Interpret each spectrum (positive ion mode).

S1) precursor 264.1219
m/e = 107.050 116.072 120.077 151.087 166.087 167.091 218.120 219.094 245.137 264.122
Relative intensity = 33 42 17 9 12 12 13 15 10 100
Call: C14H18NO4+; most likely C14H17NO4 as [M+H]+. No structure assigned. Observed at 177 s.

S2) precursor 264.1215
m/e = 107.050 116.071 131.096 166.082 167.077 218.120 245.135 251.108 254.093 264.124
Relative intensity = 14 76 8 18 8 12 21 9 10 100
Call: Not annotated. Observed at 178 s.

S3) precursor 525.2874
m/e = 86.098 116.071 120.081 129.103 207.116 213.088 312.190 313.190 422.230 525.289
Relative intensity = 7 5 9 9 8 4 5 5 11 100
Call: By mass alone: 120.081 C8H10N+, 116.071 C5H10NO2+. Observed at 180 s.

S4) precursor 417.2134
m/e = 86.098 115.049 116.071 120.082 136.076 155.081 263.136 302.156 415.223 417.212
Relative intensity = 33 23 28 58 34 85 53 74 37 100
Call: Best ion formula, uncertain: C21H29N4O5+. A better scan would help confirm this. Observed at 179 s.

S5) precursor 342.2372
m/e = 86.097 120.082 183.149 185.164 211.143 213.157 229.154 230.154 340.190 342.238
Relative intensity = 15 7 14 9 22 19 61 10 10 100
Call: Likely diprotin A, CCC(C)C(N)C(=O)N1CCCC1C(=O)NC(C(=O)O)C(C)CC or a close isomer (C17H31N3O4, [M+H]+). A better scan would help confirm this. (p = 0.87). Observed at 179 s.
Fragment ions: m/z 86.097 C5H12N+ | m/z 183.149 C10H19N2O+ loss of C7H13NO3 | m/z 185.164 C10H21N2O+ loss of C7H11NO3 | m/z 211.143 C11H19N2O2+ loss of C6H13NO2 | m/z 229.154 C11H21N2O3+ loss of C6H11NO | m/z 230.154 C15H20NO+ loss of C2H12N2O3 | m/z 342.238 precursor
Structure candidates for C17H31N3O4 [M+H]+, most likely first: 29% diprotin A, CCC(C)C(N)C(=O)N1CCCC1C(=O)NC(C(=O)O)C(C)CC | 6% Leu-Pro-Ile, CCC(C)C(NC(=O)C1CCCN1C(=O)C(N)CC(C)C)C(=O)O | 3% Ile-Pro-Leu, CCC(C)C(N)C(=O)N1CCCC1C(=O)NC(CC(C)C)C(=O)O | 3% Leu-Pro-Leu, CC(C)CC(N)C(=O)N1CCCC1C(=O)NC(CC(C)C)C(=O)O | 59% other

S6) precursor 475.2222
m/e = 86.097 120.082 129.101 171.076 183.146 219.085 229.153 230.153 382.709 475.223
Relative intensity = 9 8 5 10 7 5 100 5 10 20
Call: C20H35N4O7S+; most likely C20H34N4O7S as [M+H]+. No structure assigned. A better scan would help confirm this. (p = 0.87). Observed at 180 s.
Fragment ions: m/z 86.097 C5H12N+ | m/z 171.076 C7H11N2O3+ | m/z 219.085 C9H15O6+ | m/z 229.153 C11H21N2O3+ | m/z 230.153 C15H20NO+ | m/z 475.223 precursor

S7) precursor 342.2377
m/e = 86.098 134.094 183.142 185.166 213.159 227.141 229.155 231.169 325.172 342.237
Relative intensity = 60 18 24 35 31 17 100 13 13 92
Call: C17H32N3O4+; most likely C17H31N3O4 as [M+H]+. No structure assigned. (p = 0.82). Observed at 180 s.
Fragment ions: m/z 213.159 C11H21N2O2+ loss of C6H11NO2 | m/z 227.141 C14H17N3+• | m/z 229.155 C11H21N2O3+ loss of C6H11NO | m/z 231.169 C11H23N2O3+ loss of C6H9NO | m/z 342.237 precursor
Structure candidates for C17H31N3O4 [M+H]+, most likely first: 14% Leu-Leu-Pro, CC(C)CC(N)C(=O)NC(CC(C)C)C(=O)N1CCCC1C(=O)O | 9% Leu-Ile-Pro, CCC(C)C(NC(=O)C(N)CC(C)C)C(=O)N1CCCC1C(=O)O | 9% Ile-Ile-Pro, CCC(C)C(N)C(=O)NC(C(=O)N1CCCC1C(=O)O)C(C)CC | 7% Ile-Leu-Pro, CCC(C)C(N)C(=O)NC(CC(C)C)C(=O)N1CCCC1C(=O)O | 5% diprotin A, CCC(C)C(N)C(=O)N1CCCC1C(=O)NC(C(=O)O)C(C)CC | 56% other

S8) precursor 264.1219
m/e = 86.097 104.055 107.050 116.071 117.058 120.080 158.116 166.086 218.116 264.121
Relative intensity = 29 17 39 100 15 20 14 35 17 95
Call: C14H18NO4+; most likely C14H17NO4 as [M+H]+. No structure assigned. (p = 0.82). Observed at 175 s.
Fragment ions: m/z 107.050 C7H7O+ loss of C7H11NO3 | m/z 116.071 C5H10NO2+ loss of C9H8O2 | m/z 120.080 C8H10N+ loss of C6H8O4 | m/z 166.086 C9H12NO2+ loss of C5H6O2 | m/z 218.116 C13H16NO2+ loss of CH2O2 | m/z 264.121 precursor

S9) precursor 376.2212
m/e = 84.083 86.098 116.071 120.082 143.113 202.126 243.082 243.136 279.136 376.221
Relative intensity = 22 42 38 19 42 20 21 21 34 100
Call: Ion formula C20H30N3O4+; adduct and structure open. A better scan would help confirm this. Observed at 181 s.

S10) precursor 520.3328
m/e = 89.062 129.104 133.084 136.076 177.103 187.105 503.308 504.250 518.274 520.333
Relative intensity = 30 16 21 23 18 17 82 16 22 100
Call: Best ion formula, uncertain: C22H50NO12+. A better scan would help confirm this. Observed at 180 s.

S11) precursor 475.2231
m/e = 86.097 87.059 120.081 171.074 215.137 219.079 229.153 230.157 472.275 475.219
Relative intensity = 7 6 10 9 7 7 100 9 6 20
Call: Best ion formula, uncertain: C20H35N4O7S+. A better scan would help confirm this. Observed at 179 s.

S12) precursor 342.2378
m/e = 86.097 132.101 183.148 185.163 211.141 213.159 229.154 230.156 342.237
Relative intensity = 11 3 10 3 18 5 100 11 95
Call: Likely diprotin A, CCC(C)C(N)C(=O)N1CCCC1C(=O)NC(C(=O)O)C(C)CC or a close isomer (C17H31N3O4, [M+H]+). A better scan would help confirm this. (p = 0.87). Observed at 174 s.
Fragment ions: m/z 86.097 C5H12N+ | m/z 183.148 C10H19N2O+ loss of C7H13NO3 | m/z 213.159 C11H21N2O2+ loss of C6H11NO2 | m/z 229.154 C11H21N2O3+ loss of C6H11NO | m/z 342.237 precursor
Structure candidates for C17H31N3O4 [M+H]+, most likely first: 29% diprotin A, CCC(C)C(N)C(=O)N1CCCC1C(=O)NC(C(=O)O)C(C)CC | 6% Leu-Pro-Ile, CCC(C)C(NC(=O)C1CCCN1C(=O)C(N)CC(C)C)C(=O)O | 3% Ile-Pro-Leu, CCC(C)C(N)C(=O)N1CCCC1C(=O)NC(CC(C)C)C(=O)O | 3% Leu-Pro-Leu, CC(C)CC(N)C(=O)N1CCCC1C(=O)NC(CC(C)C)C(=O)O | 59% other

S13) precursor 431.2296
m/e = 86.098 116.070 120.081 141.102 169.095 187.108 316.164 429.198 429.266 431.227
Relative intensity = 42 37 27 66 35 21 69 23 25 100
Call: C22H31N4O5+; most likely C22H30N4O5 as [M+H]+. No structure assigned. A better scan would help confirm this. (p = 0.80). Observed at 181 s.
Fragment ions: m/z 116.070 C5H10NO2+ | m/z 120.081 C8H10N+ | m/z 141.102 C7H13N2O+ | m/z 187.108 C8H15N2O3+ | m/z 316.164 C17H22N3O3+ loss of C5H9NO2 | m/z 431.227 precursor
Structure candidates for C22H30N4O5 [M+H]+, most likely first: 7% CC(N)C(=O)N1CCCC1C(=O)NC(Cc1ccccc1)C(=O)N1CCCC1C(=O)O (in silico) | 3% CC(NC(=O)C1CCCN1)C(=O)NC(Cc1ccccc1)C(=O)N1CCCC1C(=O)O (in silico) | 90% other

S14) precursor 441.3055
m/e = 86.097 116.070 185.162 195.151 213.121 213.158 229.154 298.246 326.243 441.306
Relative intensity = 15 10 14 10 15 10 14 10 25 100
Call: Best ion formula, uncertain: C22H41N4O5+. Observed at 177 s.

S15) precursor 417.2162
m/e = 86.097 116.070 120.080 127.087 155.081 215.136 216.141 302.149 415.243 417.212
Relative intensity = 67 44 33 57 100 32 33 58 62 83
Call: By mass alone: 127.087 C6H11N2O+, 120.080 C8H10N+, 116.070 C5H10NO2+. Observed at 180 s.

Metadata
Organism: Mus musculus
Mass spectrometer: maXis
Sample: method: reverse phase C18, ESI positive, maXis Impact HD; strain: C57Bl/6; material: feces; time: 6 months; treatment: high-fat diet; antibiotics: none; health: T1d, NASH driven HCC; extract: ethanol-water (9:1)
Title: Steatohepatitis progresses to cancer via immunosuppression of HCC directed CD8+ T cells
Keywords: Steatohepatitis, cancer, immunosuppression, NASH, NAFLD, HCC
